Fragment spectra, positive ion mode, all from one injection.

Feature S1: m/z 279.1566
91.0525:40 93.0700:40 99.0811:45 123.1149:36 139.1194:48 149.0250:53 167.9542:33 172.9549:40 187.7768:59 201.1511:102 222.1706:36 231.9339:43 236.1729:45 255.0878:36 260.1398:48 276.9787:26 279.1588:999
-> Tentative composition C14H24NaO4+. Another ion of the same compound would help confirm this. tR 239 s.

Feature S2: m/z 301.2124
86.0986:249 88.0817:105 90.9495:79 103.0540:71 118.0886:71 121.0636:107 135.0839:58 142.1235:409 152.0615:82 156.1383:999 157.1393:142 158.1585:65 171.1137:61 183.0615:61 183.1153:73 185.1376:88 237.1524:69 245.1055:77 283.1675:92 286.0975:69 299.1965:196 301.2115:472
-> C15H29N2O4+; most likely C15H28N2O4 as [M+H]+. No structure assigned. tR 142 s.

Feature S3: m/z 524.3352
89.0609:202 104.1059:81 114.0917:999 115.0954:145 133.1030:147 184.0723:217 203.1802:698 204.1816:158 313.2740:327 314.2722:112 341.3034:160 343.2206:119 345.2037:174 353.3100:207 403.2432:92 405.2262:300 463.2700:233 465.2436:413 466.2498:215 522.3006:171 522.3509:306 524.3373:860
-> By mass alone: 89.0609 C4H9O2+. No formula scored well. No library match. tR 358 s.

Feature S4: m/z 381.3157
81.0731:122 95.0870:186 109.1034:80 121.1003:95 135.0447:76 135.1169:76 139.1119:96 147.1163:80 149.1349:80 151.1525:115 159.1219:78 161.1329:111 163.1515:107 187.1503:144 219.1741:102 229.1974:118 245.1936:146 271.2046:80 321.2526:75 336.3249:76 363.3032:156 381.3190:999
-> Tentative composition C27H41O+. A better scan would help confirm this. tR 402 s.

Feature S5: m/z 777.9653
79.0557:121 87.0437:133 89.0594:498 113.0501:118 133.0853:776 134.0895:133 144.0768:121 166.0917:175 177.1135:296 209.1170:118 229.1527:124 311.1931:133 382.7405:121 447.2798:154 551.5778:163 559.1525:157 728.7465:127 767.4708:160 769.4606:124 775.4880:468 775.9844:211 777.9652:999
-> By mass alone: 144.0768 C5H10N3O2+, 89.0594 C4H9O2+, 87.0437 C4H7O2+. No formula scored well. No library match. tR 225 s.

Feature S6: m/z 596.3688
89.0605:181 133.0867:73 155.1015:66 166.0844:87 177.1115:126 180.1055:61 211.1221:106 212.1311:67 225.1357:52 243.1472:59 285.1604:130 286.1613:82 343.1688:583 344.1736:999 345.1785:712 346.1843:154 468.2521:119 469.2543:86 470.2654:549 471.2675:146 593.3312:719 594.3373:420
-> By mass alone: 133.0867 C6H13O3+, 89.0605 C4H9O2+. No formula scored well. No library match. tR 227 s.

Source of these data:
Organism or sample type: Homo sapiens
Instrument: maXis
Study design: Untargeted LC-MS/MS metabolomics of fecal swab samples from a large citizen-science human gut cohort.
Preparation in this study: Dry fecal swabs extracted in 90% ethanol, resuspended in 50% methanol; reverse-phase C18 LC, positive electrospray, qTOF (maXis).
Material: feces
Clinical group: healthy
Extract: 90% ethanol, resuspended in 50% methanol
Study: AmericanGut3K dataset
Tags: Fecal
MassIVE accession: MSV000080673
